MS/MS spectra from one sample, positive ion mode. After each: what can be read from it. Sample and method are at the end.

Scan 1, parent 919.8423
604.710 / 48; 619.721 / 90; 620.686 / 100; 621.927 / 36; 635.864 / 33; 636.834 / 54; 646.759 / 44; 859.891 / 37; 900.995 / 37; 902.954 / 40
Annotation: Ion formula probably C57H111N2O6+. Another ion of the same compound would help confirm this. Retention 1730 s.

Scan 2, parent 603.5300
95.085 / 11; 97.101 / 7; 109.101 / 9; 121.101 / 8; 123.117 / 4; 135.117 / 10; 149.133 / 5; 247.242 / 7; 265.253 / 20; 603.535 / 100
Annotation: Fragments with one fitting formula: 149.133 C11H17+, 135.117 C10H15+, 123.117 C9H15+, 121.101 C9H13+, 109.101 C8H13+, 97.101 C7H13+, 95.085 C7H11+. No formula scored well. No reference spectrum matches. Retention 1730 s.

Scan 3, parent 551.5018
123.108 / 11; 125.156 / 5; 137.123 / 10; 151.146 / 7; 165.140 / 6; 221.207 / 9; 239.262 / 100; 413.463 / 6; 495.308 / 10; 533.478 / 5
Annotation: The ion is C35H67O4+. This scan alone may not settle the call. Retention 1733 s.

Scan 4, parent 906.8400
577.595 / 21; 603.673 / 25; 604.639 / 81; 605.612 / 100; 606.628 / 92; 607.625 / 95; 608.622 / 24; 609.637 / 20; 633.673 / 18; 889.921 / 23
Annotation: Ion formula probably C57H110NO6+. The selected precursor is its M+2 isotope peak. Retention 1735 s.

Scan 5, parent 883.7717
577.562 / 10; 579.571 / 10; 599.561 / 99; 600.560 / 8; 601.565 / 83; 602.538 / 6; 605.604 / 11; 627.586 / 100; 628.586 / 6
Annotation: The ion is C55H104NaO6+. This scan alone may not settle the call. Retention 1737 s.

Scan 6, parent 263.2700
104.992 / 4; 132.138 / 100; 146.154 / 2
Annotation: Ion formula probably C14H35N2O2+. Retention 1740 s.
Peaks:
m/z 132.138 C7H18NO+ loss of C7H17NO

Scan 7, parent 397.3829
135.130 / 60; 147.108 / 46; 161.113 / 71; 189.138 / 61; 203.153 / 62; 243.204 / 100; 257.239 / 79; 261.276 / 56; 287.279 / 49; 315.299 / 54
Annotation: Ion formula probably C29H49+. This scan alone may not settle the call. Much of the strong signal is not assigned to this ion. Retention 1746 s.

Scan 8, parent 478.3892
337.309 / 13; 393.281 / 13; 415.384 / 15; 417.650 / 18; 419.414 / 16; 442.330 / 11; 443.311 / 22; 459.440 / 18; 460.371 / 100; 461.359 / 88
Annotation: Ion formula probably C29H52NO4+. Retention 1747 s.

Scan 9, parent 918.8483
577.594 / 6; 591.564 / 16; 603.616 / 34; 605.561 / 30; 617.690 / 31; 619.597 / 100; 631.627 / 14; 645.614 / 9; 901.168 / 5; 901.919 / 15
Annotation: Ion formula probably C58H112NO6+. This scan alone may not settle the call. Retention 1748 s.

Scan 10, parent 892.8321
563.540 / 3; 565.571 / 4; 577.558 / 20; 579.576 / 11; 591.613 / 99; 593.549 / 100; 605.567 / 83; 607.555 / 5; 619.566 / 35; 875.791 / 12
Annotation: Ion formula probably C56H110NO6+. Retention 1750 s.

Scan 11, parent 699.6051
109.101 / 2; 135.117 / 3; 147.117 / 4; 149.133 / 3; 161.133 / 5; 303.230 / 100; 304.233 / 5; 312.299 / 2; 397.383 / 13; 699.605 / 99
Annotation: Likely SE 29:1/18:2, CCCCCC=CCC=CCCCCCCCC(=O)OC1CCC2(C)C(=CCC3C2CCC2(C)C(C(C)CCC(CC)C(C)C)CCC32)C1 or a close isomer (C47H80O2, [M+Na]+). Likely class: Steroids and steroid derivatives. Retention 1751 s.
Chance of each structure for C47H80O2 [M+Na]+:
SE 29:1/18:2, CCCCCC=CCC=CCCCCCCCC(=O)OC1CCC2(C)C(=CCC3C2CCC2(C)C(C(C)CCC(CC)C(C)C)CCC32)C1 79%
none of these 21%
Peaks:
m/z 699.605 C47H80NaO2+ precursor
m/z 397.383 C29H49+
m/z 303.230 C18H32NaO2+
m/z 161.133 C12H17+
m/z 147.117 C11H15+

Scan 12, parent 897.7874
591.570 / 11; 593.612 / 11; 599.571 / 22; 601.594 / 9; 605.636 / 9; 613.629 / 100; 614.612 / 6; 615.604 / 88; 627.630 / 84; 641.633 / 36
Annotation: Likely formula C56H106O6 ([M+Na]+, ion C56H106NaO6+). This scan alone may not settle the call. Retention 1754 s.
Peaks:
m/z 627.630 C40H83O4+
m/z 615.604 C40H80NaO2+
m/z 601.594 C41H77O2+

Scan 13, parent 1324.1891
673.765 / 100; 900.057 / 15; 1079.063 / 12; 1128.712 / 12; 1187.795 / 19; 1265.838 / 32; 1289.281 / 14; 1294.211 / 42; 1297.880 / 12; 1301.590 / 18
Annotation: Ion formula probably C90H156NaO4+. Another ion of the same compound would help confirm this. Retention 1759 s.

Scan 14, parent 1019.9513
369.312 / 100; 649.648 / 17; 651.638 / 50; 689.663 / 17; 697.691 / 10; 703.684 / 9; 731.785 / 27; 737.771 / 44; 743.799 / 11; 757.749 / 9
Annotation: Ion formula probably C72H123O2+. This scan alone may not settle the call. Retention 1760 s.

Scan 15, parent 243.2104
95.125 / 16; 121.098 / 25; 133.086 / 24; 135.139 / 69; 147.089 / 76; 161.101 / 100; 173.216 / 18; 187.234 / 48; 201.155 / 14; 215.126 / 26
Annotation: The ion is C18H27+. This scan alone may not settle the call. Much of the strong signal is not assigned to this ion. Retention 1761 s.

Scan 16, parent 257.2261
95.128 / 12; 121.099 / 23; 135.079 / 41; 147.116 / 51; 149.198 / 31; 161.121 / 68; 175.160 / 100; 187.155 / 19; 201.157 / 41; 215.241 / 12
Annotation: The ion is C19H29+. This scan alone may not settle the call. Much of the strong signal is not assigned to this ion. Retention 1763 s.

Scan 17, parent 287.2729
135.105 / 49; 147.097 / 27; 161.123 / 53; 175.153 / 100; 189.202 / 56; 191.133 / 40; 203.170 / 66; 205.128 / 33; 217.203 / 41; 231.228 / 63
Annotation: The ion is C21H35+. This scan alone may not settle the call. Much of the strong signal is not assigned to this ion. Retention 1763 s.

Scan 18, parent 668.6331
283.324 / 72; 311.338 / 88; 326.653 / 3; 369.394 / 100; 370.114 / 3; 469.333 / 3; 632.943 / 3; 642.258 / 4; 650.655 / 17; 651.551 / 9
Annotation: Ion formula probably C45H82NO2+. This scan alone may not settle the call. Retention 1764 s.

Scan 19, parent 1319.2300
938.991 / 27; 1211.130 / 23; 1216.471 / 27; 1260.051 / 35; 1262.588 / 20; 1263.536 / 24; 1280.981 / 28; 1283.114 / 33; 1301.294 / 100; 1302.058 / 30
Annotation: The ion is C90H160NO4+. Another ion of the same compound would help confirm this. Retention 1767 s.

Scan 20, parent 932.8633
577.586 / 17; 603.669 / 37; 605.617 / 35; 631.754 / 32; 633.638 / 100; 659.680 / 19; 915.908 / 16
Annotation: Ion formula probably C59H114NO6+. This scan alone may not settle the call. Retention 1767 s.

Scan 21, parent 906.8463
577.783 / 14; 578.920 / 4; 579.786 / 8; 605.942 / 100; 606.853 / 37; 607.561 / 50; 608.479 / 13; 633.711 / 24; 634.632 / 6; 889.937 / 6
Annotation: Ion formula probably C57H112NO6+. Much of the strong signal is not assigned to this ion. Retention 1768 s.

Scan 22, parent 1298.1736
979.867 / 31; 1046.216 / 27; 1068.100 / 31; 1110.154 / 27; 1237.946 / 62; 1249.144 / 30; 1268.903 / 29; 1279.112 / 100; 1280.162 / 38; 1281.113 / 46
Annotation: Ion formula probably C90H153O4+. Another ion of the same compound would help confirm this. Retention 1770 s.

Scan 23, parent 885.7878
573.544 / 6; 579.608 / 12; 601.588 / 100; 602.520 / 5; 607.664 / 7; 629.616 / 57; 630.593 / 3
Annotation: Likely formula C55H106O6 ([M+Na]+, ion C55H106NaO6+). Likely class: Glycerolipids. This scan alone may not settle the call. Retention 1772 s.
Peaks:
m/z 601.588 C39H78NaO2+
m/z 579.608 C39H79O2+
m/z 573.544 C35H73O5+

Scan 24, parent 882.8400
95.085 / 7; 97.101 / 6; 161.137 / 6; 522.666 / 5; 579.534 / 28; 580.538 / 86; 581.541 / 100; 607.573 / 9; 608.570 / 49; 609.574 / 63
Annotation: The ion is C55H110NO6+. The selected precursor is its M+2 isotope peak. Retention 1773 s.

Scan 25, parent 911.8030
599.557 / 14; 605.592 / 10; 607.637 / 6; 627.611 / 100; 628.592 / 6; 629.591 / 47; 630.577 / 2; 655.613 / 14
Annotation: Likely formula C57H108O6 ([M+Na]+, ion C57H108NaO6+). This scan alone may not settle the call. Retention 1780 s.
Peaks:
m/z 627.611 C43H79O2+
m/z 607.637 C41H83O2+

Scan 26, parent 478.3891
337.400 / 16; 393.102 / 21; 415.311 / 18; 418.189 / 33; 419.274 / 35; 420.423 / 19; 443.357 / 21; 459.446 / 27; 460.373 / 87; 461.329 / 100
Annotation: Ion formula probably C29H52NO4+. Retention 1789 s.

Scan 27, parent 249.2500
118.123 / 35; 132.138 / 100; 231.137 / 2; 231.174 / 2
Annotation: No formula scored well. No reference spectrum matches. Retention 1791 s.

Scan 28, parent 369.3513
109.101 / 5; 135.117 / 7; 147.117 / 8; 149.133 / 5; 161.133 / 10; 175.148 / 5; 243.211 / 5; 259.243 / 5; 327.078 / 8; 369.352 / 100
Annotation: Tentatively Cholesterol, CC(C)CCCC(C)C1CCC2C3CC=C4CC(O)CCC4(C)C3CCC12C (C27H46O, [M+H-H2O]+). Likely class: Steroids and steroid derivatives. Retention 1800 s.
Chance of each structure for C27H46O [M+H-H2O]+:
Cholesterol, CC(C)CCCC(C)C1CCC2C3CC=C4CC(O)CCC4(C)C3CCC12C 60%
none of these 40%
Peaks:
m/z 369.352 C27H45+ precursor
m/z 259.243 C19H31+ loss of C8H14
m/z 243.211 C18H27+ loss of C9H18
m/z 175.148 C13H19+ loss of C14H26
m/z 161.133 C12H17+
m/z 149.133 C11H17+
m/z 147.117 C11H15+
m/z 135.117 C10H15+
m/z 109.101 C8H13+

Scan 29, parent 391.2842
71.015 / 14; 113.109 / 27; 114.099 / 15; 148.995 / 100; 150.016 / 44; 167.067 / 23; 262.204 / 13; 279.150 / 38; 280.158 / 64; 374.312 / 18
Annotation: The ion is C24H39O4+. This scan alone may not settle the call. Much of the strong signal is not assigned to this ion. Retention 1806 s.

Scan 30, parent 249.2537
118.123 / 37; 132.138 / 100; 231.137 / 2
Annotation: Fragments with one fitting formula: 132.138 C7H18NO+, 118.123 C6H16NO+. No formula scored well. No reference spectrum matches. Retention 1807 s.

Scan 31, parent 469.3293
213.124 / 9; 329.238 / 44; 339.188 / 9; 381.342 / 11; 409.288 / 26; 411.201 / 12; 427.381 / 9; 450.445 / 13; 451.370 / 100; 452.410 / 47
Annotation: Ion formula probably C28H46NaO4+. Another ion of the same compound would help confirm this. Retention 1810 s.

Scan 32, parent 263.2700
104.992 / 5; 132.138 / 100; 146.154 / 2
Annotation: Ion formula probably C14H35N2O2+. Retention 1817 s.
Peaks:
m/z 132.138 C7H18NO+ loss of C7H17NO

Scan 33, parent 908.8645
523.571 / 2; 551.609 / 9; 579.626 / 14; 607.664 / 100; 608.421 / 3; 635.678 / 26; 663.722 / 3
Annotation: The ion is C57H114NO6+. This scan alone may not settle the call. Retention 1821 s.

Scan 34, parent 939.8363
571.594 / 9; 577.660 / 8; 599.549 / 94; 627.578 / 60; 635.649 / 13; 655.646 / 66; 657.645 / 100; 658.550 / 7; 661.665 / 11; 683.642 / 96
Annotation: The ion is C59H112NaO6+. This scan alone may not settle the call. Retention 1824 s.

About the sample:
Instrument: LTQ Velos ETD
Study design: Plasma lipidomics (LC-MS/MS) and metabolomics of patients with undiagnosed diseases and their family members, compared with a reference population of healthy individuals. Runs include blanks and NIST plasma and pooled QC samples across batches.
Run type: pooled QC
Method: LC-MS/MS lipidomics, positive mode
Study: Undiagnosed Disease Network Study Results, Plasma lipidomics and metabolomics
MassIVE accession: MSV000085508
